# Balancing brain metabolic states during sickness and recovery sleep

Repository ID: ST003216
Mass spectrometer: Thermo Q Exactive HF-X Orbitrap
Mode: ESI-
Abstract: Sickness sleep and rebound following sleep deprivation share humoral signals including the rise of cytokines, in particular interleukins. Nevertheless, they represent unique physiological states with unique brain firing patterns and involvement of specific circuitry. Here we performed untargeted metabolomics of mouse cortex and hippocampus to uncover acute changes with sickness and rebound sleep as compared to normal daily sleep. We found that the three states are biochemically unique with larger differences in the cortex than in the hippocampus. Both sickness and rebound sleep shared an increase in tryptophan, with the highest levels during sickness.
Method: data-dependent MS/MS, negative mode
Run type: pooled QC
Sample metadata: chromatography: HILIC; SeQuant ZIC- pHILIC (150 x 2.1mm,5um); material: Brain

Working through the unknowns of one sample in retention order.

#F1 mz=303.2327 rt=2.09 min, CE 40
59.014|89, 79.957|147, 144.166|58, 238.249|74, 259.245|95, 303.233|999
Ion C20H31O2-, likely [M-H]- of C20H32O2; structure open.

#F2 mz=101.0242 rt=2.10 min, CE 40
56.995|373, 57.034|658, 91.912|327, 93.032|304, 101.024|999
Composition C4H5O3-; not identified further. The spectrum may be mixed.

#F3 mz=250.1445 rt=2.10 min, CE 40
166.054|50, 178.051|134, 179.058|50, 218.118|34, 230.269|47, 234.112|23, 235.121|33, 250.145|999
Ion C14H20NO3-, likely [M-H]- of C14H21NO3; structure open. Confidence 0.88.
Peak assignments: m/z 250.145 precursor; m/z 235.121 C13H17NO3-•; m/z 234.112 C13H16NO3- (loss of CH4); m/z 218.118 C13H16NO2- (loss of CH4O); m/z 179.058 C9H9NO3-•; m/z 178.051 C9H8NO3- (loss of C5H12)

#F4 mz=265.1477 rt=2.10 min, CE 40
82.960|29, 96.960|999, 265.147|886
Ion C12H25O4S-, likely [M-H]- of C12H26O4S; structure open. Class: Organic sulfuric acids and derivatives. This scan alone may not settle the call. Confidence 0.90.
Structure candidates for C12H26O4S [M-H]-, most likely first: Dodecyl sulfate, CCCCCCCCCCCCOS(=O)(=O)O: 0.30; dodecan-5-yl hydrogen sulfate, CCCCCCCC(CCCC)OS(=O)(=O)O: 0.04; dodecan-4-yl hydrogen sulfate, CCCCCCCCC(CCC)OS(=O)(=O)O: 0.03; not listed: 0.63
Peak assignments: m/z 265.147 precursor; m/z 96.960 HO4S-

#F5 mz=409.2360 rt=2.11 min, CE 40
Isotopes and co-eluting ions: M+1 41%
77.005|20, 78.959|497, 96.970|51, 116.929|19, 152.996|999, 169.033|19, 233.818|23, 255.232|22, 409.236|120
A weak lead: LPA 16:0, C19H39O7P, [M-H]-. Confidence 0.63.
Peak assignments: m/z 409.236 precursor; m/z 152.996 C3H6O5P-; m/z 96.970 H2O4P-; m/z 78.959 O3P-

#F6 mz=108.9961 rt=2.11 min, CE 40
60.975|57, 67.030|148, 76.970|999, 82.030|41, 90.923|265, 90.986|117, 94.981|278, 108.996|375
Mass differences fit H2O to 90.986, CH4O to 76.970.

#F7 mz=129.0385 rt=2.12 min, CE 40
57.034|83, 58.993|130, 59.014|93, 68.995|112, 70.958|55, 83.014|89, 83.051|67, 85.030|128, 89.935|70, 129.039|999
Ion formula probably C5H6NO3-. The selected precursor is its M+1 isotope peak. The spectrum may be mixed.

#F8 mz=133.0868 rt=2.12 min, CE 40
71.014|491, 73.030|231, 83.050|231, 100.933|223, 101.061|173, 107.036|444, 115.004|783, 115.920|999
Ion formula probably C6H13O3-.

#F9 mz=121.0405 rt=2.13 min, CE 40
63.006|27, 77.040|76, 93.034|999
Composition C6H5N2O-; not identified further. The spectrum may be mixed.

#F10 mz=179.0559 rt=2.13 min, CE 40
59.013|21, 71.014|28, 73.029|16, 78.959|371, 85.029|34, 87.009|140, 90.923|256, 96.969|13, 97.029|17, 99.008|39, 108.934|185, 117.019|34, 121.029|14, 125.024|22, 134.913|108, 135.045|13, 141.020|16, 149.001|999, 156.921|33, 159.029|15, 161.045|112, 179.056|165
Ion formula probably C6H11O6-. Much of the strong signal is not assigned to this ion. The spectrum may be mixed.

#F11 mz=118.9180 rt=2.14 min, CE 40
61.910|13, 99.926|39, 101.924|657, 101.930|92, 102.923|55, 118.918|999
Reads as inorganic or metal-containing ion. Confidence 0.80. The spectrum may be mixed.

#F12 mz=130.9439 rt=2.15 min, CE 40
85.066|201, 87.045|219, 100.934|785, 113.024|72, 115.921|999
Reads as inorganic or metal-containing ion. Confidence 0.80.

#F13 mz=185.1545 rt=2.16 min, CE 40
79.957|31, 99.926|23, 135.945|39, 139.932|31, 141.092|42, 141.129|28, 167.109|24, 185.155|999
A weak lead: FA 11:0, C11H22O2, [M-H]-.

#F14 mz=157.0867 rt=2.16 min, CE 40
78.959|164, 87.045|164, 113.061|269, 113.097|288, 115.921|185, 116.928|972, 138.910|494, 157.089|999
Composition C8H13O3-; not identified further. The spectrum may be mixed.

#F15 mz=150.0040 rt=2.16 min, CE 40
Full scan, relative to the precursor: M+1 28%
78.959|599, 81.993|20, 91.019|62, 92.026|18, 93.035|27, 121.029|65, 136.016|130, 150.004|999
Ion formula probably C4H6O4P-. The selected precursor is its M+1 isotope peak. Confidence 0.74.

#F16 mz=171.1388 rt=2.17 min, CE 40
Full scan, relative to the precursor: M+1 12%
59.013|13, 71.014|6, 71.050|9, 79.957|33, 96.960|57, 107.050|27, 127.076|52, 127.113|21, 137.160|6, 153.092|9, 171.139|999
Ion C10H19O2-, likely [M-H]- of C10H20O2; structure open.

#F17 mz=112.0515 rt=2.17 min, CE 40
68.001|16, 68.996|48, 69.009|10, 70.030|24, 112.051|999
Composition C4H6N3O-; not identified further. Confidence 0.99.
Peak assignments: m/z 112.051 precursor; m/z 70.030 C3H4NO- (loss of CH2N2); m/z 69.009 C2HN2O- (loss of C2H5N); m/z 68.001 C2N2O-•

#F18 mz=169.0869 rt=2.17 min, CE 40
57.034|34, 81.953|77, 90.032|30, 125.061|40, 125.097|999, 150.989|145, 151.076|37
Ion C9H13O3-, likely [M-H]- of C9H14O3; structure open. This scan alone may not settle the call. Confidence 0.90.
Structure candidates for C9H14O3 [M-H]-, most likely first: CC(=O)C1CC(C(=O)O)C1(C)C: 0.13; 2,2-dimethyl-4-oxocyclohexane-1-carboxylic acid, CC1(C)CC(=O)CCC1C(=O)O: 0.07; 3,3-dimethyl-4-oxocyclohexane-1-carboxylic acid, CC1(C)CC(C(=O)O)CCC1=O: 0.04; 2,2-dimethyl-5-oxocyclohexane-1-carboxylic acid, CC1(C)CCC(=O)CC1C(=O)O: 0.04; 1-methyl-2-oxabicyclo[2.2.2]octane-3-carboxylic acid, CC12CCC(CC1)C(C(=O)O)O2: 0.03; not listed: 0.69
Peak assignments: m/z 125.097 C8H13O- (loss of CO2); m/z 125.061 C7H9O2- (loss of C2H4O)

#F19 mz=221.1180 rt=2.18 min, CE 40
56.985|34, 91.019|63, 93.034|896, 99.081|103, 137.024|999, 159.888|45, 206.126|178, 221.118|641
[M-H]- of C13H18O3; a weak lead is Hexyl salicylate, CCCCCCOC(=O)c1ccccc1O or something close to it. Class: Benzene and substituted derivatives. Confidence 0.51.
Structure candidates for C13H18O3 [M-H]-, most likely first: Hexyl salicylate, CCCCCCOC(=O)c1ccccc1O: 0.39; not listed: 0.61
Peak assignments: m/z 221.118 precursor; m/z 137.024 C7H5O3- (loss of C6H12); m/z 99.081 C6H11O-; m/z 93.034 C6H5O-

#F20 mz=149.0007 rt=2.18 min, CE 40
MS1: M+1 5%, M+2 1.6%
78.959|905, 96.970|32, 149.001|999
Ion C4H6O4P-, likely [M-H]- of C4H7O4P; structure open. Confidence 0.75.
Peak assignments: m/z 149.001 precursor; m/z 78.959 O3P- (loss of C4H6O)

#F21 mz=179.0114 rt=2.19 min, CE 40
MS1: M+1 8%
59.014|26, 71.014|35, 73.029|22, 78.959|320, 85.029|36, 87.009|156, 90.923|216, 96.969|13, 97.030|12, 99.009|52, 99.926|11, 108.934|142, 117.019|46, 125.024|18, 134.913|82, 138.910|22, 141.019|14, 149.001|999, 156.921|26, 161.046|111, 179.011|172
Ion formula probably C5H8O5P-. Confidence 0.58.
Structure candidates for C5H9O5P [M-H]-, most likely first: O=P12OCC(CO)(CO1)CO2: 0.25; not listed: 0.75
Peak assignments: m/z 179.011 precursor; m/z 149.001 C4H6O4P- (loss of CH2O); m/z 78.959 O3P-

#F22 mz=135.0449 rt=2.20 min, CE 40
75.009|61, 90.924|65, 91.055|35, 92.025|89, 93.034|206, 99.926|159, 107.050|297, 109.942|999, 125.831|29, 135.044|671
Ion C8H7O2-, likely [M-H]- of C8H8O2; structure open. The spectrum may be mixed.
